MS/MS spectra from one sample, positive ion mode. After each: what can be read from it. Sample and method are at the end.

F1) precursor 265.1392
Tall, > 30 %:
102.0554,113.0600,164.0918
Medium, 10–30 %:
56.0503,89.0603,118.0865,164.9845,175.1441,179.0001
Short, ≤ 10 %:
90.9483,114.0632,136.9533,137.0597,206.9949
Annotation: Small ions: 118.0865 C5H12NO2+, 113.0600 C6H9O2+, 102.0554 C4H8NO2+, 89.0603 C4H9O2+, 56.0503 C3H6N+. No formula scored well. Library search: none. Retention 3.7 min.

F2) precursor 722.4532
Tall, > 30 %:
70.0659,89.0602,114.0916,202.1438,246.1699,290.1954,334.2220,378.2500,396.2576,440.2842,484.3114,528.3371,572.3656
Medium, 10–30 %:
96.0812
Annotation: Small ions: 114.0916 C6H12NO+, 96.0812 C6H10N+, 89.0602 C4H9O2+, 70.0659 C4H8N+. No formula scored well. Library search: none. Retention 3.7 min.

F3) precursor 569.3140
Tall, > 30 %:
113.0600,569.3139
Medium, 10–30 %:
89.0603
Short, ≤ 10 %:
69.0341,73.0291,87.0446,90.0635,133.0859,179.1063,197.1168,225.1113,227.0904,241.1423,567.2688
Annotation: Small ions: 113.0600 C6H9O2+, 89.0603 C4H9O2+, 87.0446 C4H7O2+, 73.0291 C3H5O2+, 69.0341 C4H5O+. No formula scored well. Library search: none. Retention 3.7 min.

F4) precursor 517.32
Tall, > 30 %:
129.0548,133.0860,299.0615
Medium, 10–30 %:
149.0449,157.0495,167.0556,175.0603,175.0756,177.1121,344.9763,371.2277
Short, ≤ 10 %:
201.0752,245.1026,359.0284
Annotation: No formula scored well. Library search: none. Retention 3.7 min.

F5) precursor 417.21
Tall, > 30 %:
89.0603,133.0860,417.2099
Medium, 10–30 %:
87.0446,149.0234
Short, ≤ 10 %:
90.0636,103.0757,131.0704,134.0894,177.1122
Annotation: Small ions: 89.0603 C4H9O2+, 87.0446 C4H7O2+. No formula scored well. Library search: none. Retention 3.7 min.

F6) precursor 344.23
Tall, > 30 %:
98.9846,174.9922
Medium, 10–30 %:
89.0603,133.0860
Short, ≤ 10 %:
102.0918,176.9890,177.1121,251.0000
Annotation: Small ions: 102.0918 C5H12NO+, 89.0603 C4H9O2+. No formula scored well. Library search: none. Retention 3.7 min.

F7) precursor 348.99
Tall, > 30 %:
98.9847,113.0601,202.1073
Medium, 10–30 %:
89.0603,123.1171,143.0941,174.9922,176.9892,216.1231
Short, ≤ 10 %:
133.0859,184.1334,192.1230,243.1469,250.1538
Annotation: Small ions: 123.1171 C9H15+, 113.0601 C6H9O2+, 89.0603 C4H9O2+. No formula scored well. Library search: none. Retention 3.7 min.

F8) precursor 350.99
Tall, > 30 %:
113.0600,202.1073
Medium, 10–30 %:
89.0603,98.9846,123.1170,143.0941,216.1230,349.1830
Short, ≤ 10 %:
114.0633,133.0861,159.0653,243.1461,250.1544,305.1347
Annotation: Small ions: 123.1170 C9H15+, 113.0600 C6H9O2+, 89.0603 C4H9O2+. No formula scored well. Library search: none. Retention 3.7 min.

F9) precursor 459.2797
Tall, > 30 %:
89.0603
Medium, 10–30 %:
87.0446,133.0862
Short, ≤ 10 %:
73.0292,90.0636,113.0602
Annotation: Small ions: 113.0602 C6H9O2+, 89.0603 C4H9O2+, 87.0446 C4H7O2+, 73.0292 C3H5O2+. No formula scored well. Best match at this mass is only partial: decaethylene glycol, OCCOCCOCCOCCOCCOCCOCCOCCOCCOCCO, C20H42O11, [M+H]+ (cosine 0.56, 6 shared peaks). Retention 3.7 min.

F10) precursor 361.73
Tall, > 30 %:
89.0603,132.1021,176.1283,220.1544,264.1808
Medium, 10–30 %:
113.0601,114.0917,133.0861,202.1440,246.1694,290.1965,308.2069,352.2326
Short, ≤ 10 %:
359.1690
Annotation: Small ions: 114.0917 C6H12NO+, 113.0601 C6H9O2+, 89.0603 C4H9O2+. No formula scored well. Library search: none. Retention 3.7 min.

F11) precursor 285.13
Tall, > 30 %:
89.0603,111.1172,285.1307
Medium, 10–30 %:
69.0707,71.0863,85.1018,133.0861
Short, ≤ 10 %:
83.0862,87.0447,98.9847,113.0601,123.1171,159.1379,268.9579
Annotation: Small ions: 123.1171 C9H15+, 113.0601 C6H9O2+, 111.1172 C8H15+, 89.0603 C4H9O2+, 87.0447 C4H7O2+, 85.1018 C6H13+, 83.0862 C6H11+, 71.0863 C5H11+, 69.0707 C5H9+. No formula scored well. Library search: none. Retention 3.7 min.

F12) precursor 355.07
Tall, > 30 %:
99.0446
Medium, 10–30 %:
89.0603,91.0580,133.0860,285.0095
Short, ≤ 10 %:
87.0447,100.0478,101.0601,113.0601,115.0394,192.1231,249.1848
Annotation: Small ions: 101.0601 C5H9O2+, 99.0446 C5H7O2+, 89.0603 C4H9O2+, 87.0447 C4H7O2+. No formula scored well. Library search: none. Retention 3.7 min.

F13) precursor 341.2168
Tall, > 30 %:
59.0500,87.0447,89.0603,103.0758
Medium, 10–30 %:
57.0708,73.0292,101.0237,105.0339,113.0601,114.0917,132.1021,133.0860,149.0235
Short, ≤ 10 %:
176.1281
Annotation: Small ions: 114.0917 C6H12NO+, 113.0601 C6H9O2+, 103.0758 C5H11O2+, 101.0237 C4H5O3+, 89.0603 C4H9O2+, 87.0447 C4H7O2+, 73.0292 C3H5O2+, 59.0500 C3H7O+, 57.0708 C4H9+. No formula scored well. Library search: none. Retention 3.7 min.

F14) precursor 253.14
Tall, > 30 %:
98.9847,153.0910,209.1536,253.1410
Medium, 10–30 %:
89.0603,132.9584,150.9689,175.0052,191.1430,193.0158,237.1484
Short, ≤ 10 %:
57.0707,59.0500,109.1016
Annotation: Small ions: 109.1016 C8H13+, 89.0603 C4H9O2+, 59.0500 C3H7O+, 57.0707 C4H9+. No formula scored well. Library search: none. Retention 3.7 min.

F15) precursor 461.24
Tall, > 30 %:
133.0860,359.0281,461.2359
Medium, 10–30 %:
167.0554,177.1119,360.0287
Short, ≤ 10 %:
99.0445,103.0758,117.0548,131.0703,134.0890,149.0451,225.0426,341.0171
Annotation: Likely siloxane background ion. Retention 3.7 min.

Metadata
Species: Theonella swinhoei
Acquired on: Q Exactive
Preparation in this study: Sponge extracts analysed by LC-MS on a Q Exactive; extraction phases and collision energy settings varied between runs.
Dataset: Theonella swinhoei (white chemotype)
